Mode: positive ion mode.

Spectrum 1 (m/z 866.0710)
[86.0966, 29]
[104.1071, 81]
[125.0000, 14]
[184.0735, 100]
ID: Low-mass fragments fit 104.1071 C5H14NO+, 86.0966 C5H12N+. No formula scored well. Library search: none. Eluted at 603 s.

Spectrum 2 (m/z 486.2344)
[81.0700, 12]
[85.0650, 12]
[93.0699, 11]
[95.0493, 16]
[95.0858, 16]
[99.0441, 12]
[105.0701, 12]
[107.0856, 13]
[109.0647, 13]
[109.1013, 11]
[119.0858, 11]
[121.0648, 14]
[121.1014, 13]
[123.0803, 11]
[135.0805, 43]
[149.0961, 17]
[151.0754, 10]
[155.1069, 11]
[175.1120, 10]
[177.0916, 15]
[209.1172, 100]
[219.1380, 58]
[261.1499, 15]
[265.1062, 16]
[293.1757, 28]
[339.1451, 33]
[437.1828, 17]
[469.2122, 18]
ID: Low-mass fragments fit 155.1069 C9H15O2+, 149.0961 C10H13O+, 135.0805 C9H11O+, 123.0803 C8H11O+, 121.1014 C9H13+, 121.0648 C8H9O+, 119.0858 C9H11+, 109.1013 C8H13+, 109.0647 C7H9O+, 107.0856 C8H11+, 105.0701 C8H9+, 99.0441 C5H7O2+, 95.0858 C7H11+, 95.0493 C6H7O+, 93.0699 C7H9+, 85.0650 C5H9O+, 81.0700 C6H9+. No formula scored well. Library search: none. Eluted at 479 s.

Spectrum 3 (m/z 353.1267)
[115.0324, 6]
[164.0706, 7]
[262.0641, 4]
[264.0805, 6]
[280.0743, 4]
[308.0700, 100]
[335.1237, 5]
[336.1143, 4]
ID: Ion formula probably C17H22ClN2O4+. Eluted at 59 s.

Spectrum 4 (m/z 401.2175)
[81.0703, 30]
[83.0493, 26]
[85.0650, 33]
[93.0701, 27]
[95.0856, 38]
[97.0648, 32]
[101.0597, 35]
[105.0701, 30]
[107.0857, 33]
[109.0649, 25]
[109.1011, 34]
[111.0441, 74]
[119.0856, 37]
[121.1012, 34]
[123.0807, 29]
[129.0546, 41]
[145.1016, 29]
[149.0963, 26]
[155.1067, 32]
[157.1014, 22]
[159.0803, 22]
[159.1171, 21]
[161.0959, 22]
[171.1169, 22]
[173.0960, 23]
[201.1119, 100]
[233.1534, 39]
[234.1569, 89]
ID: Possibly a dimer of the ion at 201.1119. Low-mass fragments fit 171.1169 C13H15+, 159.1171 C12H15+, 157.1014 C12H13+, 155.1067 C9H15O2+, 149.0963 C10H13O+, 145.1016 C11H13+, 129.0546 C6H9O3+, 123.0807 C8H11O+, 121.1012 C9H13+, 119.0856 C9H11+, 111.0441 C6H7O2+, 109.1011 C8H13+, 109.0649 C7H9O+, 107.0857 C8H11+, 105.0701 C8H9+, 101.0597 C5H9O2+, 97.0648 C6H9O+, 95.0856 C7H11+, 93.0701 C7H9+, 85.0650 C5H9O+, 83.0493 C5H7O+, 81.0703 C6H9+. No formula scored well. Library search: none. Eluted at 580 s.

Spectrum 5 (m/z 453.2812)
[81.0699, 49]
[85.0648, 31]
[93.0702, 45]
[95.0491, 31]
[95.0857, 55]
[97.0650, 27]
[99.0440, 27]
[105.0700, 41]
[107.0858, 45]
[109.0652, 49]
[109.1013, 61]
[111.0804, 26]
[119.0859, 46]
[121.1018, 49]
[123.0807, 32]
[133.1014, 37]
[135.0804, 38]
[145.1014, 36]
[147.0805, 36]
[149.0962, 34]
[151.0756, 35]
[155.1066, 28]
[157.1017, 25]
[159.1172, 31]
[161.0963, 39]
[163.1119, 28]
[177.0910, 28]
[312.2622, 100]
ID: Neutral losses: C2H8NO4P to 312.2622. Low-mass fragments fit 163.1119 C11H15O+, 159.1172 C12H15+, 157.1017 C12H13+, 155.1066 C9H15O2+, 151.0756 C9H11O2+, 149.0962 C10H13O+, 145.1014 C11H13+, 135.0804 C9H11O+, 133.1014 C10H13+, 123.0807 C8H11O+, 119.0859 C9H11+, 111.0804 C7H11O+, 109.1013 C8H13+, 109.0652 C7H9O+, 107.0858 C8H11+, 105.0700 C8H9+, 99.0440 C5H7O2+, 97.0650 C6H9O+, 95.0857 C7H11+, 95.0491 C6H7O+, 93.0702 C7H9+, 85.0648 C5H9O+, 81.0699 C6H9+. No formula scored well. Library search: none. Eluted at 580 s.

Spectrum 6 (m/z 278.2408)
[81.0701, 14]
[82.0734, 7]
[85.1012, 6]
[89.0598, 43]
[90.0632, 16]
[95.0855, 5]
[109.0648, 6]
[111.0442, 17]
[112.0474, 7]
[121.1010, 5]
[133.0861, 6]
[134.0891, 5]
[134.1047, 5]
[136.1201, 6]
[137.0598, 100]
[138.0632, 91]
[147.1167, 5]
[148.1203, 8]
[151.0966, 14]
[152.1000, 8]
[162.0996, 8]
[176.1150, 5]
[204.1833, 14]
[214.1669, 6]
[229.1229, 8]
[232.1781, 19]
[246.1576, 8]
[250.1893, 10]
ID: Ion formula probably C15H33O4+. What was isolated is the M+1 isotope of that ion. Eluted at 594 s.

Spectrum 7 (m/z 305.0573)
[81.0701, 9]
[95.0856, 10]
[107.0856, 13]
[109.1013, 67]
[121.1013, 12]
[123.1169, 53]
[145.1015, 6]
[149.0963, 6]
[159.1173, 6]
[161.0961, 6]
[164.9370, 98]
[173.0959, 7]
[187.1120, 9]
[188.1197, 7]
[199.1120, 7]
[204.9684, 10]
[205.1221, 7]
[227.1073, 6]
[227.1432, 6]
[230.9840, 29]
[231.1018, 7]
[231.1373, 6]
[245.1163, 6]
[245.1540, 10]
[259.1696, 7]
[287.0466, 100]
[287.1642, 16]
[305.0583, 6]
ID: Neutral losses: H2O to 287.0466. Low-mass fragments fit 145.1015 C11H13+, 107.0856 C8H11+, 95.0856 C7H11+, 81.0701 C6H9+. No formula scored well. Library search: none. Eluted at 462 s.

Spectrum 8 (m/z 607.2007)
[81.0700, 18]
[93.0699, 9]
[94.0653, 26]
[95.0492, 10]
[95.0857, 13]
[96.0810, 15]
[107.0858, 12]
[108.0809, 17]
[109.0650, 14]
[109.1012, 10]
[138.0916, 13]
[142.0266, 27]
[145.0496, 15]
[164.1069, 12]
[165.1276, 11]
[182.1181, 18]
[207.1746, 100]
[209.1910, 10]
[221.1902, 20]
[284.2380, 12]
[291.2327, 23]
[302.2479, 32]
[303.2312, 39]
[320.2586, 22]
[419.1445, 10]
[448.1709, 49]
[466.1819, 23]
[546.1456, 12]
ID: Neutral losses: C2H8NO4P to 466.1819. Low-mass fragments fit 165.1276 C11H17O+, 164.1069 C10H14NO+, 145.0496 C6H9O4+, 138.0916 C8H12NO+, 109.1012 C8H13+, 109.0650 C7H9O+, 108.0809 C7H10N+, 107.0858 C8H11+, 96.0810 C6H10N+, 95.0857 C7H11+, 95.0492 C6H7O+, 94.0653 C6H8N+, 93.0699 C7H9+, 81.0700 C6H9+. No formula scored well. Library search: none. Eluted at 447 s.

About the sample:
Source given for the study: Ocean Environmental Samples
MS platform: Q Exactive
Method: Q Exactive LC-MS
Project: 220420 PlumesBlooms EnvMetabOrbi
Accession: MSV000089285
